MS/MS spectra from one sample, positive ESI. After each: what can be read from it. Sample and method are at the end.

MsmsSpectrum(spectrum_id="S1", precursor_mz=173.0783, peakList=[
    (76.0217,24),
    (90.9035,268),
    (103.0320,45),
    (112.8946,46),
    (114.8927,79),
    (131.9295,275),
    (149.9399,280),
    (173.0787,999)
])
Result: Reads as inorganic or metal-containing ion. Confidence 0.80. Retention time: 441 s. Collision energy 40.

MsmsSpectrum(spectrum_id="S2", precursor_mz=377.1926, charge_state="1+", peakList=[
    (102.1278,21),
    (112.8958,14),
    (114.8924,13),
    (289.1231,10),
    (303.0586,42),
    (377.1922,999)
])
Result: The ion is C16H34KO7+. This ion alone may not settle the call. Retention time: 441 s. Collision energy 40.

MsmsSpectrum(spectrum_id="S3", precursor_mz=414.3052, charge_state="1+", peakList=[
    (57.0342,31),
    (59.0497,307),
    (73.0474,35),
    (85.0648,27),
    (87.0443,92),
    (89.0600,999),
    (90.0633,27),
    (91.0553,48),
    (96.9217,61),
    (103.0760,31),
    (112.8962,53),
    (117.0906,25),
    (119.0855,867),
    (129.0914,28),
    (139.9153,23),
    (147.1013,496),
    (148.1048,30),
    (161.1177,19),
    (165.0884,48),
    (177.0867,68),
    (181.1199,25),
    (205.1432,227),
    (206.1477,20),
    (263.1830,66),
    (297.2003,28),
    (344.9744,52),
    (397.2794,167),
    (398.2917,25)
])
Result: Likely formula C19H40O8 ([M+NH4]+, ion C19H44NO8+). Confidence 0.77. Retention time: 441 s. Collision energy 40.
Peak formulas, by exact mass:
59.0497: C3H7O+
87.0443: C4H7O2+
89.0600: C4H9O2+
91.0553: C7H7+
119.0855: C9H11+
147.1013: C7H15O3+
205.1432: C10H21O4+
397.2794: C19H41O8+ (NH3 lost)

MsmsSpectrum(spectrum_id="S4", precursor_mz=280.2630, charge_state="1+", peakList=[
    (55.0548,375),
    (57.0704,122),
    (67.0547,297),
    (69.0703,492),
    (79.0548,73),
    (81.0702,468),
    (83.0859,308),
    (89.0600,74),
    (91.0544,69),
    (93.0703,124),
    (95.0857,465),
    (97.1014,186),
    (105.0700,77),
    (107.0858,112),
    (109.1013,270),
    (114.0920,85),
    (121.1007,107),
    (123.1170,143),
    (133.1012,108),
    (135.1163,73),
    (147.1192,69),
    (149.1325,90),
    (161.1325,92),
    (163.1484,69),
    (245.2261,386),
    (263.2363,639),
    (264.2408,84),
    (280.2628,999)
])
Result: A weak lead: FA 18:2 amide, C18H33NO, [M+H]+. Confidence 0.66. Retention time: 441 s. Collision energy 40.
Peak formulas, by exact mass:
55.0548: C4H7+
57.0704: C4H9+
67.0547: C5H7+
69.0703: C5H9+
79.0548: C6H7+
81.0702: C6H9+
83.0859: C6H11+
91.0544: C7H7+
93.0703: C7H9+
95.0857: C7H11+
97.1014: C7H13+
105.0700: C8H9+
107.0858: C8H11+
109.1013: C8H13+
114.0920: C6H12NO+
121.1007: C9H13+
123.1170: C9H15+
133.1012: C10H13+
135.1163: C10H15+
149.1325: C11H17+
163.1484: C12H19+
245.2261: C18H29+ (H2O + NH3 lost)
263.2363: C18H31O+ (NH3 lost)
280.2628: precursor

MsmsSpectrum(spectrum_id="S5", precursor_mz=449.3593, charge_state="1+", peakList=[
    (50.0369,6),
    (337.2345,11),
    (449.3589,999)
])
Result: Likely formula C26H50O4 ([M+Na]+, ion C26H50NaO4+). Likely class: Fatty Acyls. Confidence 0.78. Retention time: 441 s. Collision energy 40.
Candidates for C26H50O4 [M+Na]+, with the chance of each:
bis (2ethylhexyl) sebacate, CCCCC(CC)COC(=O)CCCCCCCCC(=O)OCC(CC)CCCC, p=0.16
Dioctyl sebacate, CCCCCCCCOC(=O)CCCCCCCCC(=O)OCCCCCCCC, p=0.12
bis(6-methylheptyl) decanedioate, CC(C)CCCCCOC(=O)CCCCCCCCC(=O)OCCCCCC(C)C, p=0.07
not listed, p=0.65
Peak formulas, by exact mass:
337.2345: C18H34NaO4+
449.3589: precursor

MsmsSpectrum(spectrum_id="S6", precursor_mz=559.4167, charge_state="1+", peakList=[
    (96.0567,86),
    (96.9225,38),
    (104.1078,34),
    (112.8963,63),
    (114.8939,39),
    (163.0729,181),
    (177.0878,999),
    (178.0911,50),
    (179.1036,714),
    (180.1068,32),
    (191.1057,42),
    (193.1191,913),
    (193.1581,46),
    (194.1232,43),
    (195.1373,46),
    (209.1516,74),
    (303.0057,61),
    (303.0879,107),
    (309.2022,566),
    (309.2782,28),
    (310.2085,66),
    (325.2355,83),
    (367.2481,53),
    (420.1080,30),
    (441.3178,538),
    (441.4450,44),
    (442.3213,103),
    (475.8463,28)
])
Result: No confident match or formula. Retention time: 442 s. Collision energy 40.

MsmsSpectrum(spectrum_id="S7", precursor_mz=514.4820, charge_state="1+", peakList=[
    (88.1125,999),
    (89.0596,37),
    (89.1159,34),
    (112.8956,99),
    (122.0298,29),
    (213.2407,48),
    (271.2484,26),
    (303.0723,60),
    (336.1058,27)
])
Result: Fragments with one fitting formula: 88.1125 C5H14N+. Tentative formulas, best first: C31H64NO4+ 0.84. Retention time: 441 s. Collision energy 40.

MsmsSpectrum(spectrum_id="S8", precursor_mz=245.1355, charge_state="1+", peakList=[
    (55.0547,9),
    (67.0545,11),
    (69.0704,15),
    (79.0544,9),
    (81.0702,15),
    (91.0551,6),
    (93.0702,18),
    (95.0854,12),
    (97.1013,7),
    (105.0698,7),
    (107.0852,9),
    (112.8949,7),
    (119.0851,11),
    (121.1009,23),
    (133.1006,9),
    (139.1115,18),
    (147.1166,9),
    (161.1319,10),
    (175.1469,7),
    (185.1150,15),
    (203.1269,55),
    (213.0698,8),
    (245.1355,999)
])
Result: Mass differences fit C2H4O2 to 185.1150. Fragments with one fitting formula: 147.1166 C11H15+, 121.1009 C9H13+, 119.0851 C9H11+, 107.0852 C8H11+, 105.0698 C8H9+, 95.0854 C7H11+, 93.0702 C7H9+, 81.0702 C6H9+, 79.0544 C6H7+, 69.0704 C5H9+, 67.0545 C5H7+, 55.0547 C4H7+. Retention time: 441 s. Collision energy 40.

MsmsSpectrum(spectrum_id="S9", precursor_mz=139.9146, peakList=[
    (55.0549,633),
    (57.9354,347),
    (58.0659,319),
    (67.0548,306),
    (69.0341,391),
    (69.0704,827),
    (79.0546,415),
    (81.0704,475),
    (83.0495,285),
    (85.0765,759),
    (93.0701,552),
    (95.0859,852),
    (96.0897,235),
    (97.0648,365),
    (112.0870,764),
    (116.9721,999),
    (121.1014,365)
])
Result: Not annotated. Retention time: 441 s. Collision energy 40.

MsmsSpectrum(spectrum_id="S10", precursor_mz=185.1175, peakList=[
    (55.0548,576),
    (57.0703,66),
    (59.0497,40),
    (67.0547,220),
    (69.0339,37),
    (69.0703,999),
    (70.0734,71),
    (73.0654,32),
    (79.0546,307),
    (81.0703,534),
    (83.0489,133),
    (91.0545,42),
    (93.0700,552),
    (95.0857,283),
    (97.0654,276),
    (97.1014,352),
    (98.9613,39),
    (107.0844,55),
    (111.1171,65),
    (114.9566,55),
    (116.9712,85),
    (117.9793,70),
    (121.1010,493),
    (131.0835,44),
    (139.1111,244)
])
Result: Likely formula C10H16O3 ([M+H]+, ion C10H17O3+). Confidence 0.80. Retention time: 440 s. Collision energy 40.
Candidates, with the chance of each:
Sebacic acid, O=C(O)CCCCCCCCC(=O)O as [M+H-H2O]+, p=0.18
oxacycloundecane-2,11-dione, O=C1CCCCCCCCC(=O)O1 as [M+H]+, p=0.03
not listed, p=0.79
Peak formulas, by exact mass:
55.0548: C4H7+
57.0703: C4H9+
59.0497: C3H7O+
67.0547: C5H7+
69.0703: C5H9+
79.0546: C6H7+
81.0703: C6H9+
83.0489: C5H7O+
91.0545: C7H7+ (C3H10O3 lost)
93.0700: C7H9+ (C3H8O3 lost)
95.0857: C7H11+ (C3H6O3 lost)
97.0654: C6H9O+ (C4H8O2 lost)
97.1014: C7H13+ (C3H4O3 lost)
111.1171: C8H15+ (C2H2O3 lost)
121.1010: C9H13+ (CH2O2 + H2O lost)
139.1111: C9H15O+ (CH2O2 lost)

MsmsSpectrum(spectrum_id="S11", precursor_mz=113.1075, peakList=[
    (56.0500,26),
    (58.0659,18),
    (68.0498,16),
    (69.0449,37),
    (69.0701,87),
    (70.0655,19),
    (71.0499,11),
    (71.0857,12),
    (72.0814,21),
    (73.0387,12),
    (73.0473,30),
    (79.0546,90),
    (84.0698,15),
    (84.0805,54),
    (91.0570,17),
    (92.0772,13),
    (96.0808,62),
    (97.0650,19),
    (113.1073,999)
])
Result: Likely formula C6H12N2 ([M+H]+, ion C6H13N2+). Confidence 0.82. The spectrum may be mixed. Retention time: 441 s. Collision energy 40.
Peak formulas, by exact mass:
56.0500: C3H6N+ (C3H7N lost)
58.0659: C3H8N+ (C3H5N lost)
68.0498: C4H6N+ (C2H7N lost)
69.0449: C3H5N2+ (C3H8 lost)
69.0701: C5H9+ (CH4N2 lost)
70.0655: C4H8N+ (C2H5N lost)
71.0857: C5H11+ (CH2N2 lost)
72.0814: C4H10N+ (C2H3N lost)
84.0805: C5H10N+ (CH3N lost)
96.0808: C6H10N+ (NH3 lost)
113.1073: precursor

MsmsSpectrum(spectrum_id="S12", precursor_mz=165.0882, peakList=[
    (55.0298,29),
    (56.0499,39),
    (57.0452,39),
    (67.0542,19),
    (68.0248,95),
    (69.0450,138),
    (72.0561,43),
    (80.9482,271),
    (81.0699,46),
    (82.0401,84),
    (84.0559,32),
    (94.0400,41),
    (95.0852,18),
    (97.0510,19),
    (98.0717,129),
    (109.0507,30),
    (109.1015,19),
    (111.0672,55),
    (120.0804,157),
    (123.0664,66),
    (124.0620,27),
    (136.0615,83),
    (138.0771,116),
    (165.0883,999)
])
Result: Best ion formula, uncertain: C6H9N6+. The call may need more than this one scan. Confidence 0.83. Retention time: 440 s. Collision energy 40.
Peak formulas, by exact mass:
55.0298: C2H3N2+
56.0499: C3H6N+
57.0452: C2H5N2+
69.0450: C3H5N2+ (C3H4N4 lost)
82.0401: C3H4N3+ (C3H5N3 lost)
84.0559: C3H6N3+ (C3H3N3 lost)
94.0400: C4H4N3+ (C2H5N3 lost)
98.0717: C4H8N3+ (C2HN3 lost)
109.0507: C4H5N4+ (C2H4N2 lost)
111.0672: C4H7N4+ (C2H2N2 lost)
123.0664: C5H7N4+ (CH2N2 lost)
136.0615: C5H6N5+ (CH3N lost)
138.0771: C5H8N5+ (HCN lost)
165.0883: precursor

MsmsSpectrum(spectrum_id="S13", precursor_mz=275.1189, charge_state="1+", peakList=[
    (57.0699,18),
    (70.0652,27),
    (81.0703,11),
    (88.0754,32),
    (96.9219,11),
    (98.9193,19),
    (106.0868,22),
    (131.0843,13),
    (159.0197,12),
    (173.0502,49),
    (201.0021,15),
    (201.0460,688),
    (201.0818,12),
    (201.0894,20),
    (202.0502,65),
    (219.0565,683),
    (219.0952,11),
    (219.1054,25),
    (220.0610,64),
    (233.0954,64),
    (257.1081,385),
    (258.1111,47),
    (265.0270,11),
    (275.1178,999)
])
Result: Mass differences fit H2O to 257.1081, C4H8 to 219.0565. Tentative formulas, best first: C15H16FN2O2+ 0.09. Retention time: 440 s. Collision energy 40.

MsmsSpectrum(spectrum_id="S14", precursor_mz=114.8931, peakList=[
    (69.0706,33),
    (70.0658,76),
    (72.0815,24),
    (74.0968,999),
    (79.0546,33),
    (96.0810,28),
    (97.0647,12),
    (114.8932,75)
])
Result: Unassigned. Retention time: 441 s. Collision energy 40.

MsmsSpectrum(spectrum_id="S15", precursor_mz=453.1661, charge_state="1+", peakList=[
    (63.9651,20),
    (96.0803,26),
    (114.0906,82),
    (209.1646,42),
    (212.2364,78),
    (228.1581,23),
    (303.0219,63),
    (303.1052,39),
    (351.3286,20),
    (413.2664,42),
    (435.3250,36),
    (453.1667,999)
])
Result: Best ion formula, uncertain: C24H30KO6+. This ion alone may not settle the call. Retention time: 440 s. Collision energy 40.

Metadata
Organism or sample type: Homo sapiens
Acquired on: Thermo Q Exactive HF-X Orbitrap
Run details: strain: SNU-668 Erastin-resistant; method: positive ion mode; genotype: ESRP1 knockdown (shRNA); material: gastric cancer cells; sample source: siESRP1_2
Data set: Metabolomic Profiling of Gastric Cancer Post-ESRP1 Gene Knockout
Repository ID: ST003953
